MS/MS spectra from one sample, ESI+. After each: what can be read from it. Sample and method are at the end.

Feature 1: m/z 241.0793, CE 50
58.0650 = 1.000 = C3H8N+
70.0650 = 0.117 = C4H8N+
84.0806 = 0.401 = C5H10N+
98.0964 = 0.065 = C6H12N+
128.1069 = 0.173 = C7H14NO+
144.1021 = 0.044 = C7H14NO2+ (loss of CNNaO3)
168.1017 = 0.051
196.0966 = 0.263
213.1590 = 0.028
What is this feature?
Likely formula C8H14N2O5 ([M+Na]+, ion C8H14N2NaO5+). Class: Carboxylic acids and derivatives. Another ion of the same compound would help confirm this. The spectrum may be mixed. Retention time: 445 s.

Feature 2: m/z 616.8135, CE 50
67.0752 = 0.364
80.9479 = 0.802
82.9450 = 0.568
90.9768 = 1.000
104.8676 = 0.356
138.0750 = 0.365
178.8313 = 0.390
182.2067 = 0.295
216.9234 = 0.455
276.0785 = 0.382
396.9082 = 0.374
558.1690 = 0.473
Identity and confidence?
Reads as inorganic or metal-containing ion. Retention time: 515 s.

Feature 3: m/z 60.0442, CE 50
42.0336 = 0.022 = C2H4N+ (loss of H2O)
43.0178 = 0.408 = C2H3O+ (loss of NH3)
52.0213 = 0.013
60.0443 = 1.000 = C2H6NO+ (precursor)
Annotation?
The ion is C2H6NO+. The spectrum may be mixed. Retention time: 457 s.

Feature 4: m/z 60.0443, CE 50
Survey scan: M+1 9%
42.0337 = 0.023 = C2H4N+ (loss of H2O)
43.0178 = 0.340 = C2H3O+ (loss of NH3)
45.0712 = 0.013
47.0699 = 0.009
55.3322 = 0.011
60.0443 = 1.000 = C2H6NO+ (precursor)
Identity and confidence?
The ion is C2H6NO+. Retention time: 497 s.

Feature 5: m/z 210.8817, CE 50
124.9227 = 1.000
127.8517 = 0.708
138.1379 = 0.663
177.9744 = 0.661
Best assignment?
Reads as inorganic or metal-containing ion. Retention time: 462 s.

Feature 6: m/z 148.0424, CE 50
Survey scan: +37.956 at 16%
52.2922 = 0.179
60.4924 = 0.211
74.0059 = 1.000 = C2H4NS+ (loss of C3H6O2)
120.0118 = 0.301 = C3H6NO2S+ (loss of C2H4)
148.0427 = 0.488 = C5H10NO2S+ (precursor)
Best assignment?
Likely formula C5H9NO2S ([M+H]+, ion C5H10NO2S+). Retention time: 476 s.
Candidates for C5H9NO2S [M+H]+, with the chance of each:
thiomorpholine-3-carboxylic acid, O=C(O)C1CSCCN1, p=0.08
ethyl 2-imino-2-methylsulfanylacetate, CCOC(=O)C(=N)SC, p=0.03
none of these, p=0.89

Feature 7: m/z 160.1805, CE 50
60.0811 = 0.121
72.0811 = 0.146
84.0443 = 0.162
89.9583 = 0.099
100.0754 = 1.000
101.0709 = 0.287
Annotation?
The ion is C8H22N3+. This scan alone may not settle the call. The spectrum may be mixed. Retention time: 497 s.

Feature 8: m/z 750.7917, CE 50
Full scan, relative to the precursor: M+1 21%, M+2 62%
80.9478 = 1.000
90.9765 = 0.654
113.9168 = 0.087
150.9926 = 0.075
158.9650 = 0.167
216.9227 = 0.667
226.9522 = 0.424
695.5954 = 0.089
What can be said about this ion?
Likely salt cluster ion: C9H9O18Cl2Na12+. Retention time: 511 s.

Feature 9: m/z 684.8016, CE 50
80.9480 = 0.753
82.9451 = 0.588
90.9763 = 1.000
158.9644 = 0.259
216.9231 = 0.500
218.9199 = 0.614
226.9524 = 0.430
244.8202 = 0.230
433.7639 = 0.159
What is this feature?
Reads as inorganic or metal-containing ion. Retention time: 511 s.

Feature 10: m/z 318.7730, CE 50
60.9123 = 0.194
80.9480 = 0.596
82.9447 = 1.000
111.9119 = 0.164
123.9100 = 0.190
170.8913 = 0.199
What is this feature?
Reads as inorganic or metal-containing ion. Retention time: 508 s.

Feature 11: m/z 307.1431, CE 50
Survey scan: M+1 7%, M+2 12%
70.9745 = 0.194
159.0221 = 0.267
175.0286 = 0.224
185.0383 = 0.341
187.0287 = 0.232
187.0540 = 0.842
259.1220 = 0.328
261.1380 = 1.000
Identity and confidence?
Formula candidates: C19H19N2O2+ 0.36. Mass differences fit CH2O2 to 261.1380. Retention time: 483 s.

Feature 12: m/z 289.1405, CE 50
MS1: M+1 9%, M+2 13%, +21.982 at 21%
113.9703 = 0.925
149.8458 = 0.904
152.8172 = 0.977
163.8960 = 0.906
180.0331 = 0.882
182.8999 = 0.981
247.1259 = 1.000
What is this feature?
Tentative composition C12H26KO5+. Another ion of the same compound would help confirm this. Much of the strong signal is not assigned to this ion. Retention time: 472 s.

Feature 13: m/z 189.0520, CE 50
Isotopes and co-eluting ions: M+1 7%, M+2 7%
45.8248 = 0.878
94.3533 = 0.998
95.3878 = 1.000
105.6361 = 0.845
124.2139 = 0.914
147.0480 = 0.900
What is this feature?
The ion is C6H14KO4+. Another ion of the same compound would help confirm this. Much of the strong signal is not assigned to this ion. Retention time: 495 s.

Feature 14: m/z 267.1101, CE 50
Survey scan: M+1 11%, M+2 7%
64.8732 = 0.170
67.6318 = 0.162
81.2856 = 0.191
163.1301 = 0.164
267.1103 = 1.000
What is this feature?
The ion is C11H20KN2O3+. Another ion of the same compound would help confirm this. Retention time: 449 s.

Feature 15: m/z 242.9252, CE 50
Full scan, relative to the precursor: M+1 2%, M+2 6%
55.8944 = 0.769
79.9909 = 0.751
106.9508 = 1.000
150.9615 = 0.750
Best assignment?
Reads as inorganic or metal-containing ion. Retention time: 522 s.

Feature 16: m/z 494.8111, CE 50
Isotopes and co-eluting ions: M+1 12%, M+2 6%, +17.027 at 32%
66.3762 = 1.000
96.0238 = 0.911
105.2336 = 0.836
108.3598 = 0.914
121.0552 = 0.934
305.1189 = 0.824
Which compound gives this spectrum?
Reads as inorganic or metal-containing ion. This scan alone may not settle the call. Retention time: 527 s.

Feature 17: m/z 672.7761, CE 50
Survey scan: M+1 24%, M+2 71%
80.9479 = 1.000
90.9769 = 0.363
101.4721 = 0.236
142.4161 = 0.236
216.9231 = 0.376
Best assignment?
Reads as inorganic or metal-containing ion. Retention time: 512 s.

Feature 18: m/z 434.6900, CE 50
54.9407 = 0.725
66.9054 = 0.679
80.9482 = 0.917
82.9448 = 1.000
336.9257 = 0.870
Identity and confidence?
Reads as inorganic or metal-containing ion. Retention time: 508 s.

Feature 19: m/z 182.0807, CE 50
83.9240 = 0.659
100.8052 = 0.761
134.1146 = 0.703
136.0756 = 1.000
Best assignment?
Likely formula C9H11NO3 ([M+H]+, ion C9H12NO3+). Much of the strong signal is not assigned to this ion. Retention time: 466 s.

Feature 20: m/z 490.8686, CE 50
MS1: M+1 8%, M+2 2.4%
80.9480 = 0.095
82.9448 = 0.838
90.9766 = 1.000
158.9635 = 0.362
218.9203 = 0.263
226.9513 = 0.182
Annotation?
Reads as inorganic or metal-containing ion. Retention time: 510 s.

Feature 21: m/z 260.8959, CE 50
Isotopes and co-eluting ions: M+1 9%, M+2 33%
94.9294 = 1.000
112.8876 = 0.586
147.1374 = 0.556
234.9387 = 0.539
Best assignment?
Reads as inorganic or metal-containing ion. Retention time: 456 s.

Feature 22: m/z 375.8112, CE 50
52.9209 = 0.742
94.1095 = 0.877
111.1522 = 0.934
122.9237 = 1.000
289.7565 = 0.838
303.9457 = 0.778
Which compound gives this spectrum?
Reads as inorganic or metal-containing ion. Retention time: 460 s.

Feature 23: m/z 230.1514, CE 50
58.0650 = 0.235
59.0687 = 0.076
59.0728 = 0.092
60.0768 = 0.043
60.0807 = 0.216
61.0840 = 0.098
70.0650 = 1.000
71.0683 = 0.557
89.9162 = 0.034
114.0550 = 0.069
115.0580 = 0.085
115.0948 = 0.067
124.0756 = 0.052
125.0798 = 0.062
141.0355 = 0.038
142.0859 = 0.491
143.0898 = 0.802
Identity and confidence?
Fragments with one fitting formula: 142.0859 C7H12NO2+, 124.0756 C7H10NO+, 114.0550 C5H8NO2+, 70.0650 C4H8N+, 60.0807 C3H10N+, 58.0650 C3H8N+. Possible markers: 70.0650 (proline immonium). The spectrum may be mixed. Retention time: 451 s.

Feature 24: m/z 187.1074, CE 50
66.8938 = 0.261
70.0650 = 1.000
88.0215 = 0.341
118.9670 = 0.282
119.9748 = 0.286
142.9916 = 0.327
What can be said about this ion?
Likely formula C8H14N2O3 ([M+H]+, ion C8H15N2O3+). Much of the strong signal is not assigned to this ion. The spectrum may be mixed. Retention time: 491 s.

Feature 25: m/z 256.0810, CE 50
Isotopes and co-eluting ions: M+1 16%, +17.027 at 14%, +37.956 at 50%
70.6961 = 0.128
72.5526 = 0.179
80.0303 = 0.132
96.6160 = 0.145
124.0393 = 1.000 = C6H6NO2+ (*[n+]1cccc(C(=O)[O-])c1)
137.3557 = 0.132
Annotation?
Likely ribosylnicotinic acid, O=C([O-])c1ccc[n+](C2OC(CO)C(O)C2O)c1 (C11H13NO6, [M+H]+). This scan alone may not settle the call. Retention time: 471 s.
Candidates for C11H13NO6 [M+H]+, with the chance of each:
ribosylnicotinic acid, O=C([O-])c1ccc[n+](C2OC(CO)C(O)C2O)c1, p=0.72
O=C([O-])c1ccc[n+](C2OCC(O)C(O)C2O)c1, p=0.03
none of these, p=0.25

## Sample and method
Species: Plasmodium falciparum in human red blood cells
Instrument: Thermo Orbitrap Exploris 240
Run details: material: red blood cells; time: 12 h; health: infected; strain: PfD7-GFP; dose: 41 µM; chromatography: HILIC; Atlantis Premier BEH Z-HILIC (100 x 2.1mm, 1.7um)
Project: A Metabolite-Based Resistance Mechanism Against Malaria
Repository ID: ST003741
